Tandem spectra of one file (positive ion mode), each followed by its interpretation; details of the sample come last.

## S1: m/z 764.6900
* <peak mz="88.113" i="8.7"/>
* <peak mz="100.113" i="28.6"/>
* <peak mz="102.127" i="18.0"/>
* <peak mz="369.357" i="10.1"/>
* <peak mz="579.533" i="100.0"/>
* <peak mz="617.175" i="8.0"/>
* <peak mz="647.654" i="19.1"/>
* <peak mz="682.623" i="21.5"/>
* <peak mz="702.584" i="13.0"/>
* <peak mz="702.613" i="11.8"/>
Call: Low-mass fragments fit 102.127 C6H16N+, 100.113 C6H14N+. Formula: undetermined. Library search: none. tR 9.1 min.

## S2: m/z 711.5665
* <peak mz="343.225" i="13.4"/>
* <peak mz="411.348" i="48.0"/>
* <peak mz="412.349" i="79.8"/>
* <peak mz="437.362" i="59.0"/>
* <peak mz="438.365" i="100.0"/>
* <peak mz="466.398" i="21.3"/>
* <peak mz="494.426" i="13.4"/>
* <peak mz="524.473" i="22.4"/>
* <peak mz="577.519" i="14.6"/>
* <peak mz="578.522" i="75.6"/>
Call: Best ion formula, uncertain: C47H76NaO3+. Another ion of the same compound would help confirm this. tR 9.2 min.

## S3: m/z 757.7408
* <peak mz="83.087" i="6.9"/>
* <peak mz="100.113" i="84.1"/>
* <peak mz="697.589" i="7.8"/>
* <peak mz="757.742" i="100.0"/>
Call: Low-mass fragments fit 100.113 C6H14N+. Ranked ion formulas (unconfirmed): C46H97N2O5+ (60% of fragment height). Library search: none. tR 9.2 min.

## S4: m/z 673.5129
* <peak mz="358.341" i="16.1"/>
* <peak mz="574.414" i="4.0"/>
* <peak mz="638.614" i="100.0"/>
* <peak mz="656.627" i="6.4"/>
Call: Likely inorganic or metal-containing ion. tR 9.2 min.

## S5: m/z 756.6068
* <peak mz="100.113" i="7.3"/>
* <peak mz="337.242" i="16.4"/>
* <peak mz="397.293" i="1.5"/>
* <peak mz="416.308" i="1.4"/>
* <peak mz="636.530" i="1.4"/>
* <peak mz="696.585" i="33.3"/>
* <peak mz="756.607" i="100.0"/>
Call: Neutral losses: C2H4O2 to 696.585. Low-mass fragments fit 100.113 C6H14N+. Formula: undetermined. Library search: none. tR 9.2 min.

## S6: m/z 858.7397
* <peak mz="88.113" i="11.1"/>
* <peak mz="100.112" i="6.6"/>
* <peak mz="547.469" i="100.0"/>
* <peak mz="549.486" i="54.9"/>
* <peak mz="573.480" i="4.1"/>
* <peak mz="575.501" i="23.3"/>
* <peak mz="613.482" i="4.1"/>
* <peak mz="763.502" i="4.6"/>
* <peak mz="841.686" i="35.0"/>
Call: Low-mass fragments fit 100.112 C6H14N+, 88.113 C5H14N+. Formula: undetermined. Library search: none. tR 9.4 min.

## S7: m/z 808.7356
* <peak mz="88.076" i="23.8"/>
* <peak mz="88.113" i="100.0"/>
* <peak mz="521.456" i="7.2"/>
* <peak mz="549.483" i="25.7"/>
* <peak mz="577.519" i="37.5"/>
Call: Composition C50H98NO6+; not identified further. A better scan would help confirm this. tR 9.5 min.

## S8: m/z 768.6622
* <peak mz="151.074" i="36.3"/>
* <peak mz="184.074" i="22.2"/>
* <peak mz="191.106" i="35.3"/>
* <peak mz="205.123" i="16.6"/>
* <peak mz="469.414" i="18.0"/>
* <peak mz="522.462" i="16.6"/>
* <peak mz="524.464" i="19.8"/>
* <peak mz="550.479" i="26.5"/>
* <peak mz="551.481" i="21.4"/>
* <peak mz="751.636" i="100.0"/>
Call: Best ion formula, uncertain: C53H86NO2+. A better scan would help confirm this. tR 9.5 min.

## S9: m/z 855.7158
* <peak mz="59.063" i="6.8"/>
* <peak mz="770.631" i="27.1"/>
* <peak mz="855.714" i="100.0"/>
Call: Best ion formula, uncertain: C53H95N2O6+. Another ion of the same compound would help confirm this. tR 9.5 min.
Annotated peaks: 770.631 C48H84NO6+ (loss of C5H11N); 855.714 precursor

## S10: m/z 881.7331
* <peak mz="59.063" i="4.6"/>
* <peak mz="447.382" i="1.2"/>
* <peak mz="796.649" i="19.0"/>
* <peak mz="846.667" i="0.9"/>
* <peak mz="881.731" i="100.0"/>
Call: Best ion formula, uncertain: C55H97N2O6+. Another ion of the same compound would help confirm this. tR 9.5 min.

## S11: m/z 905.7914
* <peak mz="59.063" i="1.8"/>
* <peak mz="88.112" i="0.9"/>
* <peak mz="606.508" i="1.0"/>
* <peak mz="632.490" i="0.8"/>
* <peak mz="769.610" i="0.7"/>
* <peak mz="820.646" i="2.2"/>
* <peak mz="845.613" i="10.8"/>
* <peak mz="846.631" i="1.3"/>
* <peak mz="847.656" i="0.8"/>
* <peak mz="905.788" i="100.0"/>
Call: Best ion formula, uncertain: C55H105N2O7+. Another ion of the same compound would help confirm this. tR 9.5 min.

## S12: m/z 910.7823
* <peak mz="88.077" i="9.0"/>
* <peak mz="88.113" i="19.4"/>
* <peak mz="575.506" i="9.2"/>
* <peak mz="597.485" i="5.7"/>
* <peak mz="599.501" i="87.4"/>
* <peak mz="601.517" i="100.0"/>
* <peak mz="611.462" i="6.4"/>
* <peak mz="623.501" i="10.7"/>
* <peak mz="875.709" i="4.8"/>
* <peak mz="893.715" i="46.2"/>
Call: Best ion formula, uncertain: C58H104NO6+. tR 9.6 min.
Annotated peaks: 575.506 C37H67O4+; 597.485 C39H65O4+; 599.501 C39H67O4+; 601.517 C39H69O4+; 623.501 C41H67O4+

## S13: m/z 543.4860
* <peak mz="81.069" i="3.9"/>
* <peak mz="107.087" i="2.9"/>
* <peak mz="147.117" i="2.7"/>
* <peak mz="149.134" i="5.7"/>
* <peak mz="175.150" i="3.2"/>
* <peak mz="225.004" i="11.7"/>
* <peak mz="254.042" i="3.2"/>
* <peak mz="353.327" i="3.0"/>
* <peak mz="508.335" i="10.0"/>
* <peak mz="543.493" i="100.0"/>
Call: Low-mass fragments fit 147.117 C11H15+, 81.069 C6H9+. Formula: undetermined. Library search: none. tR 9.6 min.

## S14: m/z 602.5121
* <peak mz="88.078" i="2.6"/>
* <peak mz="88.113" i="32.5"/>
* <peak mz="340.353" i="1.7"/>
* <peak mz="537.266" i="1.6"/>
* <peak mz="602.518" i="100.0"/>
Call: Best ion formula, uncertain: C38H68NO4+. A better scan would help confirm this. tR 9.6 min.

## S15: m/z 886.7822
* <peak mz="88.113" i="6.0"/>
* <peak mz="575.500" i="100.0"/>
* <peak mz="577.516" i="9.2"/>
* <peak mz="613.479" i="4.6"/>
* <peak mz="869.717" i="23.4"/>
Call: Composition C56H104NO6+; not identified further. A better scan would help confirm this. tR 9.7 min.

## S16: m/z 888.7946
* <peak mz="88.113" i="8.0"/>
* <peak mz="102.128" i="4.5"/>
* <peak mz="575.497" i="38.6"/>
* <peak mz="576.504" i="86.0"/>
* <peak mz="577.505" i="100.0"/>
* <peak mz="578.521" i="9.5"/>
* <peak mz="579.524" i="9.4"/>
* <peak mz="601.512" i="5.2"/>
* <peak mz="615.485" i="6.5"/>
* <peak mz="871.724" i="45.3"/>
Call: Composition C56H104NO6+; not identified further. The selected precursor is its M+2 isotope peak. tR 9.7 min.

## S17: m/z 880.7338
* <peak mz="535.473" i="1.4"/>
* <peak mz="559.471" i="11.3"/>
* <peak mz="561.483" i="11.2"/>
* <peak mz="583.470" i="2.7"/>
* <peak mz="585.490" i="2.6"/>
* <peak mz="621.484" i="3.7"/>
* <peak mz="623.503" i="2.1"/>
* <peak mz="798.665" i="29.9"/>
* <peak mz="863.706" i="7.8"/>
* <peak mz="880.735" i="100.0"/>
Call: Best ion formula, uncertain: C56H98NO6+. tR 9.8 min.
Annotated peaks: 535.473 C34H63O4+; 559.471 C36H63O4+; 583.470 C38H63O4+; 585.490 C38H65O4+; 621.484 C41H65O4+; 623.503 C41H67O4+; 798.665 C50H88NO6+ (loss of C6H10); 880.735 precursor

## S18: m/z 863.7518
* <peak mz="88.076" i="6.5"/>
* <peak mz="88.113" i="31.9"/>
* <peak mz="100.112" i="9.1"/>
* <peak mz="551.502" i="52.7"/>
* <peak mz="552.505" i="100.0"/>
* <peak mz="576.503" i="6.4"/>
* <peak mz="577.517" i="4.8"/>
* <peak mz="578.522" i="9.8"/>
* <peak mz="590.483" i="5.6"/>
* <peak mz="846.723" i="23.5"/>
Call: Low-mass fragments fit 100.112 C6H14N+, 88.076 C4H10NO+. Formula: undetermined. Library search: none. tR 9.9 min.

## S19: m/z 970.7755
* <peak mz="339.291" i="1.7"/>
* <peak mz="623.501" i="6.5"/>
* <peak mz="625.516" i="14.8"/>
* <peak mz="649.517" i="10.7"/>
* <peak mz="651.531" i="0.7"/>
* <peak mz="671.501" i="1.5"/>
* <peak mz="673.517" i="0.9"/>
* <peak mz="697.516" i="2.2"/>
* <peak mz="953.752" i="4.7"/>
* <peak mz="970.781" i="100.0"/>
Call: Best ion formula, uncertain: C63H102NO6+. The selected precursor is its M+2 isotope peak. tR 10.0 min.

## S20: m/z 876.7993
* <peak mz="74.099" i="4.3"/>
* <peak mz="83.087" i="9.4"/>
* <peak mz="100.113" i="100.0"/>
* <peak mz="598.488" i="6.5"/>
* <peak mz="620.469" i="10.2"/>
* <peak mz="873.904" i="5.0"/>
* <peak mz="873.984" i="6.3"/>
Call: Best ion formula, uncertain: C55H106NO6+. A better scan would help confirm this. tR 10.1 min.

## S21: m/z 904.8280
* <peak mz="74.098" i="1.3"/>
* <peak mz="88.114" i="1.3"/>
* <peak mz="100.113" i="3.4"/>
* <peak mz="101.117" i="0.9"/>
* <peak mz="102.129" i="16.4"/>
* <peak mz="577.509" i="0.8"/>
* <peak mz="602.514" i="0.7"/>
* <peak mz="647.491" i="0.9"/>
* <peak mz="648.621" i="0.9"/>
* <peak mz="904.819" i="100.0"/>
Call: Low-mass fragments fit 102.129 C6H16N+, 100.113 C6H14N+. Formula: undetermined. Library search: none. tR 10.1 min.

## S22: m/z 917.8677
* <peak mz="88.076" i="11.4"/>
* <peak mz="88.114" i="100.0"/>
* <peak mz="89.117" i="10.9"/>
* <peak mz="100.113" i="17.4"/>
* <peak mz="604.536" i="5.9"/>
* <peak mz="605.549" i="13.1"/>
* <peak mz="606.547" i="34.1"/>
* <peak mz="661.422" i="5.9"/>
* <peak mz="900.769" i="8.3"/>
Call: Best ion formula, uncertain: C59H114NO5+. The selected precursor is its M+1 isotope peak. tR 10.2 min.

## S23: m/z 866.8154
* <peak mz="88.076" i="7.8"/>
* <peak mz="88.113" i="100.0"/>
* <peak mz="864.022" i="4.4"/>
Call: Best ion formula, uncertain: C54H108NO6+. tR 10.3 min.

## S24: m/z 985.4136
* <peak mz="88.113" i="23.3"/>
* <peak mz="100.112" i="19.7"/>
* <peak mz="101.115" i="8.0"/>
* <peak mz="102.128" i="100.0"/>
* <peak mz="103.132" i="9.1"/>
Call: Low-mass fragments fit 102.128 C6H16N+, 100.112 C6H14N+, 88.113 C5H14N+. Formula: undetermined. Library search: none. tR 10.4 min.

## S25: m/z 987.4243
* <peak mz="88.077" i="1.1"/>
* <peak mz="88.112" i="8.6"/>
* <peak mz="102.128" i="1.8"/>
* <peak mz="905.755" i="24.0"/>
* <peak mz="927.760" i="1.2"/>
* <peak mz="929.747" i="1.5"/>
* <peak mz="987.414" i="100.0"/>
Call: Low-mass fragments fit 102.128 C6H16N+, 88.112 C5H14N+. Formula: undetermined. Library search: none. tR 10.4 min.

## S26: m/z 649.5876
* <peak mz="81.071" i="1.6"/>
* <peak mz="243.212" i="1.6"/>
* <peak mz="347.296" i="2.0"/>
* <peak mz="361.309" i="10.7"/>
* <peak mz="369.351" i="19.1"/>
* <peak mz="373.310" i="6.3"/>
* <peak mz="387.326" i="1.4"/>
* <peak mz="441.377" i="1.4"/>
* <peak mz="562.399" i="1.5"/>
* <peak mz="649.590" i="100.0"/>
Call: A weak lead: CE 18:2, C45H76O2, [M+H]+. tR 10.7 min.
Annotated peaks: 81.071 C6H9+; 243.212 C18H27+; 347.296 C23H39O2+; 361.309 C24H41O2+; 369.351 C27H45+; 373.310 C25H41O2+; 387.326 C26H43O2+; 649.590 precursor

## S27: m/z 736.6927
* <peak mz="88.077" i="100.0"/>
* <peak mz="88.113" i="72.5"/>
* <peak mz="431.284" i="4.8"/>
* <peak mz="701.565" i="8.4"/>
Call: Best ion formula, uncertain: C50H90NO2+. A better scan would help confirm this. tR 10.7 min.

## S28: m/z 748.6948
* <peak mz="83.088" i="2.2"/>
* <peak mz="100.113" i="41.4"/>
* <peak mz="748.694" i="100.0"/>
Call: Best ion formula, uncertain: C51H90NO2+. tR 10.7 min.

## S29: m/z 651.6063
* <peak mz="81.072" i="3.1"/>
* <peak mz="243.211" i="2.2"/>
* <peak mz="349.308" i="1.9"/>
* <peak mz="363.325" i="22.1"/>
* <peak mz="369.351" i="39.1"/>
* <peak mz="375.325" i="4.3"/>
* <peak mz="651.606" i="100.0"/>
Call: A weak lead: CE 18:1, C45H78O2, [M+H]+. tR 10.9 min.
Annotated peaks: 243.211 C18H27+; 349.308 C23H41O2+; 363.325 C24H43O2+; 369.351 C27H45+; 375.325 C25H43O2+; 651.606 precursor

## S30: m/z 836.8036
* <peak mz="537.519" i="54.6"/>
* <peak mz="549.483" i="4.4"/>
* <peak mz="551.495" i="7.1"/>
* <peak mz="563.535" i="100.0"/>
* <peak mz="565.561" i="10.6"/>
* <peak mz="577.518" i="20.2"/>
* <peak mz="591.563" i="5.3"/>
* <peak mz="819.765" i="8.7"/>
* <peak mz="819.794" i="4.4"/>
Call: Composition C53H106NO5+; not identified further. A better scan would help confirm this. tR 10.9 min.

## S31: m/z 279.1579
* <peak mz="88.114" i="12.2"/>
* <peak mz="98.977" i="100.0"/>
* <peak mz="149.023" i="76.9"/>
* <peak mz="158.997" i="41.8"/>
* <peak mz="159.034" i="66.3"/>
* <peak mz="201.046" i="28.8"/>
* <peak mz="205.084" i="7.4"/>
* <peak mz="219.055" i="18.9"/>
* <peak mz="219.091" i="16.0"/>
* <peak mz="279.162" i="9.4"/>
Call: Likely calcium adduct ion: CaC10H27N2O4+. tR 11.0 min.

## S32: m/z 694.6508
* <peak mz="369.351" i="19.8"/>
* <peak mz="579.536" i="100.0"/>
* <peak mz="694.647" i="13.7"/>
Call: Best ion formula, uncertain: C47H84NO2+. tR 11.0 min.
Annotated peaks: 369.351 C27H45+; 579.536 C40H69NO+•; 694.647 precursor

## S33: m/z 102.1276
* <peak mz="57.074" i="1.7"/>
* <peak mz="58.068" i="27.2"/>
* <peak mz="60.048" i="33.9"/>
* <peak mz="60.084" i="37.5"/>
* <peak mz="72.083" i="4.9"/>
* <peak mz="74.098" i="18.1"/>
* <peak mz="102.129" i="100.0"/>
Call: Best ion formula, uncertain: C6H16N+. Some main peaks are unassigned, so the spectrum may be mixed. tR 11.1 min.

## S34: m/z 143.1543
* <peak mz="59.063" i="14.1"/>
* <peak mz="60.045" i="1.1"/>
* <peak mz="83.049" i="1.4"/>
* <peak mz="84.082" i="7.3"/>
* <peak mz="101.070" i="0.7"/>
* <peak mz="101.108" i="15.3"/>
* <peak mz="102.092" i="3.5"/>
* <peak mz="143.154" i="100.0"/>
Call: Ion C8H19N2+, likely [M+H]+ of C8H18N2; structure open. tR 11.2 min.
Ranked candidates for C8H18N2 [M+H]+: 0.06 N,N'-di(propan-2-yl)ethene-1,2-diamine, CC(C)NC=CNC(C)C; 0.06 N,N'-di(propan-2-yl)ethanimidamide, CC(=NC(C)C)NC(C)C; 0.88 other
Annotated peaks: 84.082 C5H10N+ (loss of C3H9N); 101.108 C5H13N2+ (loss of C3H6); 143.154 precursor

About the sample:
Organism: Homo sapiens
Study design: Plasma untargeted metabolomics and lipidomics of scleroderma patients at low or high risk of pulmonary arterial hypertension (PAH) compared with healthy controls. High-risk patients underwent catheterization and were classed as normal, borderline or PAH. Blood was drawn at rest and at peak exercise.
Clinical group: healthy control
Material: plasma
Treatment: peak exercise
Method: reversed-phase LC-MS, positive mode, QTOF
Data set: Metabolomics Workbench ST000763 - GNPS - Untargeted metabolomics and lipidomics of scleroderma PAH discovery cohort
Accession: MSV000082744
